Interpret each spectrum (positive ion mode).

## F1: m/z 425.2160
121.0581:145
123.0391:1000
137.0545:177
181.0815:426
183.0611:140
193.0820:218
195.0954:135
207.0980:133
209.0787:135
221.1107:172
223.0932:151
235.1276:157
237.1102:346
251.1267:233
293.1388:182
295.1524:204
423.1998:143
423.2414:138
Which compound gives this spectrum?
Tentative composition C20H34NaO8+. This spectrum alone may not be enough to confirm it. RT 12.9 min.

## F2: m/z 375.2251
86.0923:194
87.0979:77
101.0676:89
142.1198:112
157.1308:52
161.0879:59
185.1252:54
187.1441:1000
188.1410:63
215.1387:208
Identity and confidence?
Tentative composition C16H31N4O6+. Another ion of the same compound would help confirm this. (p = 0.55). RT 1.7 min.
Peak formulas, by exact mass: 187.1441 C9H19N2O2+; 215.1387 C10H19N2O3+

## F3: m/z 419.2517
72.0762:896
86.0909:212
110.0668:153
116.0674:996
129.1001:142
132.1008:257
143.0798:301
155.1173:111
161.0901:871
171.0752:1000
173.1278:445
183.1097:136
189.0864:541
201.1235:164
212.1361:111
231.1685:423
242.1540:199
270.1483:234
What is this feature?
Composition C18H35N4O7+; not identified further. A better scan would help confirm this. RT 3.2 min.

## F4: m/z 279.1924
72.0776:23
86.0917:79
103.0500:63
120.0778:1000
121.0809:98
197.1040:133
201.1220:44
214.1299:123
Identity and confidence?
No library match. Formula candidates: C12H27N2O5+, score 0.19. Low-mass fragments fit 103.0500 C3H7N2O2+. RT 3.6 min.

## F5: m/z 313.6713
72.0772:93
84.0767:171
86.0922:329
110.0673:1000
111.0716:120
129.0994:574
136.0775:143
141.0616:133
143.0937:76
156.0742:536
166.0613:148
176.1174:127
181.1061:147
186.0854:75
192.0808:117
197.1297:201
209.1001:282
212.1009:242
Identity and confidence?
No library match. No formula scored well. RT 3.2 min.

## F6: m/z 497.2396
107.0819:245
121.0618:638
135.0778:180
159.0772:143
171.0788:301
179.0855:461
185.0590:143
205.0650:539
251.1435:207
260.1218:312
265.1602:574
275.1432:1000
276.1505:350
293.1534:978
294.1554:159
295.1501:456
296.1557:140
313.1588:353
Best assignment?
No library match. No formula scored well. Low-mass fragments fit 107.0819 C3H11N2O2+. RT 7.4 min.

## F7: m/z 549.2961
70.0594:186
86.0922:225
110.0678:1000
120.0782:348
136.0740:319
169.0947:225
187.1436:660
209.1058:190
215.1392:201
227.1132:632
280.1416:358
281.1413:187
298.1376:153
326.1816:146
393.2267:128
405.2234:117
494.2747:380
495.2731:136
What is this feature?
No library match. No formula scored well. RT 4.2 min.

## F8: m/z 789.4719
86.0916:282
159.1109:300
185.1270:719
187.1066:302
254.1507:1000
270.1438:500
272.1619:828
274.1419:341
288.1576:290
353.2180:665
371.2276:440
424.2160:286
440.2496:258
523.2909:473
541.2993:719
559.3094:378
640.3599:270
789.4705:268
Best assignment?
Tentatively CC(C)CC(N)C(=O)NC(C)C(=O)NC(CO)C(=O)NC(C(=O)NC(CO)C(=O)NC(C(=O)NC(C(=O)NC(CC(C)C)C(=O)O)C(C)C)C(C)O)C(C)C or a related isomer (C35H64N8O12, [M+H]+). (p = 0.51). RT 4.2 min.
Peak formulas, by exact mass: 254.1507 C12H20N3O3+; 274.1419 C12H16N7O+; 288.1576 C13H18N7O+; 523.2909 C28H43O9+; 789.4705 C35H65N8O12+ (precursor)
Candidates for C35H64N8O12 [M+H]+, with the chance of each: CC(C)CC(N)C(=O)NC(C)C(=O)NC(CO)C(=O)NC(C(=O)NC(CO)C(=O)NC(C(=O)NC(C(=O)NC(CC(C)C)C(=O)O)C(C)C)C(C)O)C(C)C: 0.36; something else: 0.64

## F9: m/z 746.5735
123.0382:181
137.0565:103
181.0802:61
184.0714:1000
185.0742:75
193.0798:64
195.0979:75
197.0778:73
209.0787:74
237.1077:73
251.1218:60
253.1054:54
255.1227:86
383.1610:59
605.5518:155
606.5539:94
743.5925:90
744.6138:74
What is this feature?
Tentative composition C41H81NO8P+. RT 12.5 min.

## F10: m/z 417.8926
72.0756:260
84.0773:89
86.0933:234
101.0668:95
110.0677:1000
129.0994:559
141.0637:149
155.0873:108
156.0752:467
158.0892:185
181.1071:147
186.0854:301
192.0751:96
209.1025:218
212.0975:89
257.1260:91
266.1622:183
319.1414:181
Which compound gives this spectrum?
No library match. No formula scored well. RT 3.2 min.

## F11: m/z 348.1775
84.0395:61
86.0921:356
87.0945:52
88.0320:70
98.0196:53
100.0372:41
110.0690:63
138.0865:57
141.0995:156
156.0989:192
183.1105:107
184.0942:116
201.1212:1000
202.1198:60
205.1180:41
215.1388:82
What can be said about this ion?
Ion C14H26N3O7+, likely [M+H]+ of C14H25N3O7; structure open. RT 1.4 min.

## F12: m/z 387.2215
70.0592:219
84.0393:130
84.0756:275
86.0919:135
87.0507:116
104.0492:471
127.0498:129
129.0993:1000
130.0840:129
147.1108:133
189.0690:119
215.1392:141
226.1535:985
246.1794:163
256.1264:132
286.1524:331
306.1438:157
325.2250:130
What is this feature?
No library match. No formula scored well. Low-mass fragments fit 127.0498 C5H7N2O2+, 104.0492 C7H6N+. RT 1.5 min.

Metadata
Sample origin: Homo sapiens
Instrument: maXis
Material: sputum
Clinical group: cystic fibrosis
Method: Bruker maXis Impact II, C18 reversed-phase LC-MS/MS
Extract: ethyl acetate and methanol
Dataset: Longitudinal CF Sputum Samples
Tags: Cystic Fibrosis
